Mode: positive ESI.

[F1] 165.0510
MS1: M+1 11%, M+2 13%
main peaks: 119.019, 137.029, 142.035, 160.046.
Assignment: Reads as magnesium adduct ion (MgC6H9N2O2+). Retention 0.0 min. Energy setting: 30.

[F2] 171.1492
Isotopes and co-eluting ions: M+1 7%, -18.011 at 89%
main peaks: 72.045 [C3H6NO+], 89.072 [C3H9N2O+], 171.149 [precursor]. other peaks: 82.965, 83.086 [C6H11+], 167.041.
Assignment: Likely formula C9H18N2O ([M+H]+, ion C9H19N2O+). Retention 0.2 min. Energy setting: 30.
Candidates for C9H18N2O [M+H]+, with the chance of each: 0.28 3-Cyclohexyl-1,1-dimethylurea, CN(C)C(=O)NC1CCCCC1 | 0.72 not listed

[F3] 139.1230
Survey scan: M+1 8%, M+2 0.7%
main peaks: 139.123 [precursor]. other peaks: 83.061 [C4H7N2+], 109.077 [C6H9N2+], 110.084, 121.040.
Assignment: Likely formula C8H14N2 ([M+H]+, ion C8H15N2+). Retention 0.2 min. Energy setting: 30.

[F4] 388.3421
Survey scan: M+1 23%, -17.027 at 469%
main peaks: 53.939, 57.071 [C4H9+], 101.060 [C5H9O2+], 129.054 [C6H9O3+], 229.948, 287.052, 373.005, 378.283.
Assignment: Likely formula C22H42O4 ([M+NH4]+, ion C22H46NO4+). Retention 0.2 min. Energy setting: 30.
Candidates for C22H42O4 [M+NH4]+, with the chance of each: 0.30 Di(2-ethylhexyl) adipate, CCCCC(CC)COC(=O)CCCCC(=O)OCC(CC)CCCC | 0.13 Dioctyl adipate, CCCCCCCCOC(=O)CCCCC(=O)OCCCCCCCC | 0.04 6-hexadecan-8-yloxy-6-oxohexanoic acid, CCCCCCCCC(CCCCCCC)OC(=O)CCCCC(=O)O | 0.04 6-hexadecan-7-yloxy-6-oxohexanoic acid, CCCCCCCCCC(CCCCCC)OC(=O)CCCCC(=O)O | 0.03 6-hexadecoxy-6-oxohexanoic acid, CCCCCCCCCCCCCCCCOC(=O)CCCCC(=O)O | 0.46 not listed

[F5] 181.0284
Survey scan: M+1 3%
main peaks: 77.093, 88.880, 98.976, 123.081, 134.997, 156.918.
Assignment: Likely inorganic or metal-containing ion. A better scan would help confirm this. Retention 0.2 min. Energy setting: 30.

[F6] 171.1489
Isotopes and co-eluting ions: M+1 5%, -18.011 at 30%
main peaks: 72.045 [C3H6NO+], 89.072 [C3H9N2O+], 171.149 [precursor]. other peaks: 75.091 [C3H11N2+], 83.086 [C6H11+].
Assignment: Likely formula C9H18N2O ([M+H]+, ion C9H19N2O+). Retention 0.3 min. Energy setting: 30.
Candidates for C9H18N2O [M+H]+, with the chance of each: 0.28 3-Cyclohexyl-1,1-dimethylurea, CN(C)C(=O)NC1CCCCC1 | 0.72 not listed

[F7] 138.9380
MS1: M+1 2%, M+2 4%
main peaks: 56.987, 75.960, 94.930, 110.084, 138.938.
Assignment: Likely inorganic or metal-containing ion. Retention 0.3 min. Energy setting: 30.

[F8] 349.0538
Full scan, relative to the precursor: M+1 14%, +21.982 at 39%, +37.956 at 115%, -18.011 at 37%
main peaks: 137.046. other peaks: 97.029 [C5H5O2+], 213.816, 250.806, 291.165.
Assignment: Tentatively Inosine-5'-monophosphate, O=c1nc[nH]c2c1ncn2C1OC(COP(=O)(O)O)C(O)C1O (C10H13N4O8P, [M+H]+). Class: Purine nucleotides. Retention 0.4 min. Energy setting: 30.
Candidates for C10H13N4O8P [M+H]+, with the chance of each: 0.59 Inosine-5'-monophosphate, O=c1nc[nH]c2c1ncn2C1OC(COP(=O)(O)O)C(O)C1O | 0.41 not listed

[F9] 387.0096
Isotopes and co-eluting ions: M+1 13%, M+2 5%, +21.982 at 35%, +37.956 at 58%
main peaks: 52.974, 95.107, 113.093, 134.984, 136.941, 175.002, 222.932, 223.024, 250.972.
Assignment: Tentatively Inosine-5'-monophosphate, O=c1nc[nH]c2c1ncn2C1OC(COP(=O)(O)O)C(O)C1O (C10H13N4O8P, [M+K]+). Class: Purine nucleotides. Retention 0.4 min. Energy setting: 30.
Candidates for C10H13N4O8P [M+K]+, with the chance of each: 0.64 Inosine-5'-monophosphate, O=c1nc[nH]c2c1ncn2C1OC(COP(=O)(O)O)C(O)C1O | 0.03 Inosine 2'-phosphate, O=c1nc[nH]c2c1ncn2C1OC(CO)C(O)C1OP(=O)(O)O | 0.33 not listed

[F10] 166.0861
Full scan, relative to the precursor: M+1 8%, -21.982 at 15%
main peaks: 120.081 [C8H10N+], 166.086 [precursor]. other peaks: 123.068, 143.036, 151.063 [C8H9NO2+•].
Assignment: Likely formula C9H11NO2 ([M+H]+, ion C9H12NO2+). Retention 0.4 min. Energy setting: 30.
Candidates for C9H11NO2 [M+H]+, with the chance of each: 0.10 Phenylalanine, NC(Cc1ccccc1)C(=O)O | 0.90 not listed

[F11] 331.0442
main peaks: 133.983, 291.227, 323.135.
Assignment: Tentative composition C10H12N4O7P+. This ion alone may not settle the call. The spectrum may be mixed. Retention 0.4 min. Energy setting: 30.

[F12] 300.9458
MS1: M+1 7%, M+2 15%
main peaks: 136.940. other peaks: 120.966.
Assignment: Reads as salt cluster ion (C4H9O8PNa2K+). Retention 0.4 min. Energy setting: 30.

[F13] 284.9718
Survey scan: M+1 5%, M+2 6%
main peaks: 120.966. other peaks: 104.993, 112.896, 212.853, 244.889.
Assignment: Likely inorganic or metal-containing ion. Retention 0.4 min. Energy setting: 30.

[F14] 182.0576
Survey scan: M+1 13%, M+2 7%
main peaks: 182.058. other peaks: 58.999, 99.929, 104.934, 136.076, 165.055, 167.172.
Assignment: Tentative composition C7H13KNO2+. This ion alone may not settle the call. Retention 0.4 min. Energy setting: 30.

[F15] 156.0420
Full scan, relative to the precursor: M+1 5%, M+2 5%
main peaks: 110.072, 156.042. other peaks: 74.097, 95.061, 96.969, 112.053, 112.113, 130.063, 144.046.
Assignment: Losses from the precursor: CO2 to 112.053. Retention 0.4 min. Energy setting: 30.

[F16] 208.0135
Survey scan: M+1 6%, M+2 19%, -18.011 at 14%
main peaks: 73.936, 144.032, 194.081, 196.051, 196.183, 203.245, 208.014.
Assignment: Likely inorganic or metal-containing ion. A better scan would help confirm this. Retention 0.4 min. Energy setting: 30.

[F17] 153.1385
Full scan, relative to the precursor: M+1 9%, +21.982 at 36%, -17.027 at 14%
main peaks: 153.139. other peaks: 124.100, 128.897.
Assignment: Tentative composition C9H17N2+. A better scan would help confirm this. Retention 0.4 min. Energy setting: 30.

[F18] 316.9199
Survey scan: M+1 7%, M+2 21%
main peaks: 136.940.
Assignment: Reads as salt cluster ion (C4H9O8PNaK2+). Retention 0.4 min. Energy setting: 30.

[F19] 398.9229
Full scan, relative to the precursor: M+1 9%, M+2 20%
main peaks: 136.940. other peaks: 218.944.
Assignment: Likely inorganic or metal-containing ion. Retention 0.4 min. Energy setting: 30.

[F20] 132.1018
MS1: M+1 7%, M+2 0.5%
main peaks: 86.097 [C5H12N+]. other peaks: 69.071 [C5H9+], 90.056 [C3H8NO2+].
Assignment: [M+H]+ of C6H13NO2; a weak lead is Leucine, CC(C)CC(N)C(=O)O or something close to it. Class: Carboxylic acids and derivatives. Retention 0.4 min. Energy setting: 30.
Candidates for C6H13NO2 [M+H]+, with the chance of each: 0.55 Leucine, CC(C)CC(N)C(=O)O | 0.10 Isoleucine, CCC(C)C(N)C(=O)O | 0.35 not listed

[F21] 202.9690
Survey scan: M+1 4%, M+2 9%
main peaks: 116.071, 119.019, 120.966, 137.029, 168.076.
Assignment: Reads as salt cluster ion (C4H6O4Na2K+). A better scan would help confirm this. Retention 0.4 min. Energy setting: 30.

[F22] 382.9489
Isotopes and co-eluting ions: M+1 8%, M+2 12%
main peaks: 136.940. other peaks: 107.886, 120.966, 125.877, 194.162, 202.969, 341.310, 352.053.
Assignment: Likely inorganic or metal-containing ion. Retention 0.4 min. Energy setting: 30.

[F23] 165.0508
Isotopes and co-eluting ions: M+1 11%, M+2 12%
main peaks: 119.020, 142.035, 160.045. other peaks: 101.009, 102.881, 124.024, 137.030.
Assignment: Reads as magnesium adduct ion (MgC6H9N2O2+). Retention 0.4 min. Energy setting: 30.

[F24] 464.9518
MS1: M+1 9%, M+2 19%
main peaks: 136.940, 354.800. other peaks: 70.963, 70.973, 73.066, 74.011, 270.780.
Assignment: Likely inorganic or metal-containing ion. Retention 0.5 min. Energy setting: 30.

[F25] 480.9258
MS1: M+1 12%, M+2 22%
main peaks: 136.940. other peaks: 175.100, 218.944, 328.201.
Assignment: Likely inorganic or metal-containing ion. Retention 0.5 min. Energy setting: 30.

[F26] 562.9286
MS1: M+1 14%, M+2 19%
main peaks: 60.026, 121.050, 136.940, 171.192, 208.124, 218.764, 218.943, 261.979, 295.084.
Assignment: Likely inorganic or metal-containing ion. A better scan would help confirm this. Retention 0.5 min. Energy setting: 30.

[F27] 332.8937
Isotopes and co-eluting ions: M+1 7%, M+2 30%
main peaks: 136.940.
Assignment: Likely inorganic or metal-containing ion. Retention 0.5 min. Energy setting: 30.

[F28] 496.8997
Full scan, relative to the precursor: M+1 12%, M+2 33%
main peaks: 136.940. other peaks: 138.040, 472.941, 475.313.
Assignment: Likely inorganic or metal-containing ion. Retention 0.5 min. Energy setting: 30.

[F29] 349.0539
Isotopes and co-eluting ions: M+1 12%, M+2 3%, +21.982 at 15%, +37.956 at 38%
main peaks: 137.046. other peaks: 97.029 [C5H5O2+].
Assignment: Likely Inosine-5'-monophosphate, O=c1nc[nH]c2c1ncn2C1OC(COP(=O)(O)O)C(O)C1O (C10H13N4O8P, [M+H]+). Class: Purine nucleotides. Retention 0.5 min. Energy setting: 30.
Candidates for C10H13N4O8P [M+H]+, with the chance of each: 0.88 Inosine-5'-monophosphate, O=c1nc[nH]c2c1ncn2C1OC(COP(=O)(O)O)C(O)C1O | 0.12 not listed

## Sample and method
Species: Homo sapiens
Instrument: Thermo Q Exactive Orbitrap
Study design: Untargeted lipidomics of whole blood from patients with maple syrup urine disease (MSUD), MSUD patients after liver transplantation, and healthy controls. The study asks how blood lipid profiles differ between these groups.
Run details: material: whole blood; method: reversed-phase C18, positive mode; extract: methanol; clinical group: MSUD after liver transplant; sample source: Whole blood
Project: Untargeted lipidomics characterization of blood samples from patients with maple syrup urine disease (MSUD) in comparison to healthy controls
